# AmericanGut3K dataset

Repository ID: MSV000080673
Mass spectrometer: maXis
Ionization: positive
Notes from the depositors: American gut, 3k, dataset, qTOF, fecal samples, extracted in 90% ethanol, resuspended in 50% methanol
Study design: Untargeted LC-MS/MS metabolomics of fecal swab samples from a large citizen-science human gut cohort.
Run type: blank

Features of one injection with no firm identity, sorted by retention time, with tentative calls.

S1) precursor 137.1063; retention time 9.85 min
92.0488,88 (C6H6N+ (loss of C2H7N))
110.0970,78 (C7H12N+ (loss of HCN))
122.0822,50
137.1080,999 (C8H13N2+ (precursor))
Call: Ion formula probably C8H13N2+. A better scan would help confirm this.

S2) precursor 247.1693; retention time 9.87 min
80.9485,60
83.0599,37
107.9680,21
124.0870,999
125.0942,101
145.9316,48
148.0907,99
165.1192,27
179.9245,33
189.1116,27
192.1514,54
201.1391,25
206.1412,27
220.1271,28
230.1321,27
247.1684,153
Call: Ion formula probably C16H23O2+. A better scan would help confirm this.

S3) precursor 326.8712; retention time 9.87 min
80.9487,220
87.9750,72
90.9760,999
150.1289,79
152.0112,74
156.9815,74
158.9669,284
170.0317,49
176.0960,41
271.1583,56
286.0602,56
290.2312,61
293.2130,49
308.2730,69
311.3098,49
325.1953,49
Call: Likely inorganic or metal-containing ion. A better scan would help confirm this.

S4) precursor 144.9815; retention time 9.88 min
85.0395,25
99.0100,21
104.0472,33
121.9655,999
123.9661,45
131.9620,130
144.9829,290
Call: Likely inorganic or metal-containing ion.

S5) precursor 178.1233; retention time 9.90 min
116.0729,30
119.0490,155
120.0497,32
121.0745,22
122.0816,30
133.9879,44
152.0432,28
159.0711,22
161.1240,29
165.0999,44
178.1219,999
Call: The ion is C11H16NO+. A better scan would help confirm this.

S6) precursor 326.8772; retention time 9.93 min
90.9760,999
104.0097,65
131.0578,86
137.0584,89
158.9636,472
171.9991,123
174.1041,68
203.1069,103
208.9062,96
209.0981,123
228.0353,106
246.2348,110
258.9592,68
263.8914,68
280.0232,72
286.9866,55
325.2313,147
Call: Likely inorganic or metal-containing ion.

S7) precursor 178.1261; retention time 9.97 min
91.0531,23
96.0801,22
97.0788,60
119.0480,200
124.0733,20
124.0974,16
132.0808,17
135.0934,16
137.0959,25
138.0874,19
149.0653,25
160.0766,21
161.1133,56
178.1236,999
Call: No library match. No confident formula.

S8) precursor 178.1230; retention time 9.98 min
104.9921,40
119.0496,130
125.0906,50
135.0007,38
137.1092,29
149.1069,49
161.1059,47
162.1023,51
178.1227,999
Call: Ion formula probably C11H16NO+.

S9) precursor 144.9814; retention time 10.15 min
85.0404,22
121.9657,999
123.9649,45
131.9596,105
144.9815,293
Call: Likely inorganic or metal-containing ion.

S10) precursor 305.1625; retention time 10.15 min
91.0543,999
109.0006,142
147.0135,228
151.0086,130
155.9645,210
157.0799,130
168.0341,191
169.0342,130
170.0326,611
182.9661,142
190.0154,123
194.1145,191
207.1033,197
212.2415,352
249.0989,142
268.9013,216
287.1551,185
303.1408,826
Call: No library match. No confident formula. Mass differences fit C4H8 to 249.0989. Small ions: 91.0543 C7H7+. Often a marker: 91.0543 (benzyl or tropylium); isomers are possible.

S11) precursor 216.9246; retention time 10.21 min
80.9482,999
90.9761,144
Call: Likely salt cluster ion: C2O2ClF3Na3+.

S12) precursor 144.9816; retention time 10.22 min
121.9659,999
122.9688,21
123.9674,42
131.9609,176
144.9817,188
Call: Likely inorganic or metal-containing ion.

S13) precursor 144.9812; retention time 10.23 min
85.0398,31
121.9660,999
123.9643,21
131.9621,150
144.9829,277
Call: Likely inorganic or metal-containing ion.

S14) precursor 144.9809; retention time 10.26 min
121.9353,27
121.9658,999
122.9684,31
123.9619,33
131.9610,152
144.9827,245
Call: Likely inorganic or metal-containing ion.

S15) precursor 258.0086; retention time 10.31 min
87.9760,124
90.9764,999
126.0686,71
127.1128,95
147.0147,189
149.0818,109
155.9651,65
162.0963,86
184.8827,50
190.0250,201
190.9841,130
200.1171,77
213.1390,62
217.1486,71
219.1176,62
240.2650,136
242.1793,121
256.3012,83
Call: Likely inorganic or metal-containing ion. A better scan would help confirm this.

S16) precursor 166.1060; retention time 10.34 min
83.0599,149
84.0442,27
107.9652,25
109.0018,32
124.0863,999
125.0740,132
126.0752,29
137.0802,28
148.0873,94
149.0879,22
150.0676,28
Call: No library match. No confident formula. Small ions: 83.0599 C4H7N2+.

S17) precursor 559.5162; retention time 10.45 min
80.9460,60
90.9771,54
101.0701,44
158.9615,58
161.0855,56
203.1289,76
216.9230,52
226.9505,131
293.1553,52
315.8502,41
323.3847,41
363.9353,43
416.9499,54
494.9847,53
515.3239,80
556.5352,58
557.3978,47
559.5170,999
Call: Ion formula probably C34H68N2NaO2+. This ion alone may not settle the call.

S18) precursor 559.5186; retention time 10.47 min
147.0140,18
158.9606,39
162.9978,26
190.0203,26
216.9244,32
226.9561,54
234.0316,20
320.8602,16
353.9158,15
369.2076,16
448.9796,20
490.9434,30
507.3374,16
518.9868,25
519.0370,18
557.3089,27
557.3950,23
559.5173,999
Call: Ion formula probably C34H68N2NaO2+. This ion alone may not settle the call.

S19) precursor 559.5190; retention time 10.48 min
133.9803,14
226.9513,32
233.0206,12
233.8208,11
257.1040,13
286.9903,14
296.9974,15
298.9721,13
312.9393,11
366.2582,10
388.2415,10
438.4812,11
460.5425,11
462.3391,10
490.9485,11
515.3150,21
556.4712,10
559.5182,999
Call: Ion formula probably C34H68N2NaO2+. This ion alone may not settle the call.

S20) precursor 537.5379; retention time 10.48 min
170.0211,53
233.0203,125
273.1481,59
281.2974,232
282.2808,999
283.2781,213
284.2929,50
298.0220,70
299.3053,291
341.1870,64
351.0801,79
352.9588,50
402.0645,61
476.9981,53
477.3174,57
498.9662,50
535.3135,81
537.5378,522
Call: Ion formula probably C34H69N2O2+. A better scan would help confirm this.
